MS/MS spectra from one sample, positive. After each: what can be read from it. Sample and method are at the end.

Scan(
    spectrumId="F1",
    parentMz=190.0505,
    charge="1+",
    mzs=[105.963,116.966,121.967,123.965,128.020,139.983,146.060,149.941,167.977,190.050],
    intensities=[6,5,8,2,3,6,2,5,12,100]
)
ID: Tentative composition C10H8NO3+. This scan alone may not settle the call. Observed at 82 s.

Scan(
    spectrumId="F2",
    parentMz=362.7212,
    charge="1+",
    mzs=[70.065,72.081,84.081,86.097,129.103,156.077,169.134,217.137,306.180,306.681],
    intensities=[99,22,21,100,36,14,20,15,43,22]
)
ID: By mass alone: 156.077 C6H10N3O2+, 129.103 C6H13N2O+, 86.097 C5H12N+, 84.081 C5H10N+, 72.081 C4H10N+, 70.065 C4H8N+. No formula scored well. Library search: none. Observed at 78 s.

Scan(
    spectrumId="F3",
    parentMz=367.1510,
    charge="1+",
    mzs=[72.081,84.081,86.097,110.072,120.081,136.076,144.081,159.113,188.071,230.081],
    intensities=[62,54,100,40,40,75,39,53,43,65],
    label=["C4H10N+","C5H10N+","C5H12N+","","C8H10N+","C8H10NO+","C10H10N+","C7H15N2O2+","C11H10NO2+","C13H12NO3+"]
)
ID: Tentative composition C17H23N2O7+. The call may need more than this one scan. Observed at 78 s.
Structure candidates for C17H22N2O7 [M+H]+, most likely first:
- Tryptophan 2-C-mannoside, NC(Cc1c(C2OC(CO)C(O)C(O)C2O)[nH]c2ccccc12)C(=O)O 29%
- 1-beta-D-Glucopyranosyl-L-tryptophan, NC(Cc1cn(C2OC(CO)C(O)C(O)C2O)c2ccccc12)C(=O)O 9%
- none of these 62%

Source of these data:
Organism: Mus musculus
MS platform: Q-Exactive
Material: feces
Genotype: Apoe knockout
Dataset: ApoEKO IHC mousegut
